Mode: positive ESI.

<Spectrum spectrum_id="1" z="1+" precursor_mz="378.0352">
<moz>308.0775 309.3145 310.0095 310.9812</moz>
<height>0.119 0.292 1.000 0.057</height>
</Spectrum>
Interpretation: Likely inorganic or metal-containing ion. A better scan would help confirm this. Confidence 0.78. Elutes at 55.0 min. CE 35.

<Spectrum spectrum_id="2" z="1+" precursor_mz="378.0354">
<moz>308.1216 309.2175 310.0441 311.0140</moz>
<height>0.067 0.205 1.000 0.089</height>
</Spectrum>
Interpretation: Likely inorganic or metal-containing ion. A better scan would help confirm this. Confidence 0.78. Elutes at 55.0 min. CE 35.

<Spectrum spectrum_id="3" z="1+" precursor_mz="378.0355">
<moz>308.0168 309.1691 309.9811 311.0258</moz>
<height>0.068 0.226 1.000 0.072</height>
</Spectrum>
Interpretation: Likely inorganic or metal-containing ion. A better scan would help confirm this. Confidence 0.78. Elutes at 55.0 min. CE 35.

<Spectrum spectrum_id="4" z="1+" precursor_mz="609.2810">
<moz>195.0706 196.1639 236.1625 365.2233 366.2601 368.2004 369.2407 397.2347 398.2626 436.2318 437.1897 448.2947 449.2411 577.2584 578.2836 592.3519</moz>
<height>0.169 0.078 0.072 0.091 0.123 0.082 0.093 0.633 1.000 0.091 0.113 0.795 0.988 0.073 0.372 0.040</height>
<label>"" "" "" "" "" "C26H26NO+" "" "" "" "C23H34NO7+" "C21H29N2O8+" "" "C27H33N2O4+" "C32H37N2O8+ (CH4O lost)" "" ""</label>
</Spectrum>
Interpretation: Tentative composition C33H41N2O9+. A better scan would help confirm this. Confidence 0.87. Elutes at 55.1 min. CE 35.

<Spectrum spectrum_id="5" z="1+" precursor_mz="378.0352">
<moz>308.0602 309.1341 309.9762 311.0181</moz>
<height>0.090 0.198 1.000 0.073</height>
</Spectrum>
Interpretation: Likely inorganic or metal-containing ion. A better scan would help confirm this. Confidence 0.78. Elutes at 55.1 min. CE 35.

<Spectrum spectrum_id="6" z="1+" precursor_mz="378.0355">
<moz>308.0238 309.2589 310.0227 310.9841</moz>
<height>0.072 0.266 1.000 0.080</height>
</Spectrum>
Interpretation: Likely inorganic or metal-containing ion. A better scan would help confirm this. Confidence 0.78. Elutes at 55.1 min. CE 35.

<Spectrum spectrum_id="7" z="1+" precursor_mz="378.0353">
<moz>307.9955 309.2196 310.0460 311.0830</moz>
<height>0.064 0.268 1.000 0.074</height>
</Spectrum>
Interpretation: Likely inorganic or metal-containing ion. A better scan would help confirm this. Confidence 0.78. Elutes at 55.1 min. CE 35.

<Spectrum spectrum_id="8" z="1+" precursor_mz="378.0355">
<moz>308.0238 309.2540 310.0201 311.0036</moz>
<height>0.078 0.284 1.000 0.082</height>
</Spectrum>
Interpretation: Likely inorganic or metal-containing ion. A better scan would help confirm this. Confidence 0.78. Elutes at 55.2 min. CE 35.

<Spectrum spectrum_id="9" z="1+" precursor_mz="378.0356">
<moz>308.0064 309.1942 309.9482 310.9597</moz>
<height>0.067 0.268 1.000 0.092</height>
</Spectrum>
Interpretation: Likely inorganic or metal-containing ion. A better scan would help confirm this. Confidence 0.78. Elutes at 55.2 min. CE 35.

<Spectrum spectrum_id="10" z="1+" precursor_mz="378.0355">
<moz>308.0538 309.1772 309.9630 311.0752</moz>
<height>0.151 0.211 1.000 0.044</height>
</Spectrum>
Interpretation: Likely inorganic or metal-containing ion. A better scan would help confirm this. Confidence 0.78. Elutes at 55.2 min. CE 35.

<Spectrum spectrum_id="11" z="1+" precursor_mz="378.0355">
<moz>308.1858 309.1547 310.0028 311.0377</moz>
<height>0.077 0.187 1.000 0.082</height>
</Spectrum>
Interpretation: Likely inorganic or metal-containing ion. A better scan would help confirm this. Confidence 0.78. Elutes at 55.3 min. CE 35.

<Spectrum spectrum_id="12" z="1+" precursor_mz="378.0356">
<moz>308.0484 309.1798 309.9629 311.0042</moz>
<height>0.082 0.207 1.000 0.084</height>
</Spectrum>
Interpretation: Likely inorganic or metal-containing ion. A better scan would help confirm this. Confidence 0.78. Elutes at 55.3 min. CE 35.

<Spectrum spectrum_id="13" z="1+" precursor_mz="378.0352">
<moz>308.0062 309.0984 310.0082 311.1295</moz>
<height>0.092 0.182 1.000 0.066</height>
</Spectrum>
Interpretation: Likely inorganic or metal-containing ion. A better scan would help confirm this. Confidence 0.78. Elutes at 55.3 min. CE 35.

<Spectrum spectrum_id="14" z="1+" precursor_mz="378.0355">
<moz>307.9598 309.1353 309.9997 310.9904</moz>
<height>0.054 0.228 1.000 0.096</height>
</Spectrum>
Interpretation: Likely inorganic or metal-containing ion. A better scan would help confirm this. Confidence 0.78. Elutes at 55.4 min. CE 35.

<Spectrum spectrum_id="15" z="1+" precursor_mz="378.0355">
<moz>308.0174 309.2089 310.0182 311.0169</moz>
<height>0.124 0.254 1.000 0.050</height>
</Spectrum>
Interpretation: Likely inorganic or metal-containing ion. A better scan would help confirm this. Confidence 0.78. Elutes at 55.4 min. CE 35.

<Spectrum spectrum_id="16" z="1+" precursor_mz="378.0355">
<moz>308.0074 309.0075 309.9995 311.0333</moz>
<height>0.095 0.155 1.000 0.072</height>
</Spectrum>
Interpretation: Likely inorganic or metal-containing ion. A better scan would help confirm this. Confidence 0.78. Elutes at 55.4 min. CE 35.

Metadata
Listed for the study as a whole: Jatropha curcas, blank sample
MS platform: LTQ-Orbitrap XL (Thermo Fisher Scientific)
Sample: organism: Jatropha curcas; tissue: fruit; dev stage: stage 2
Study: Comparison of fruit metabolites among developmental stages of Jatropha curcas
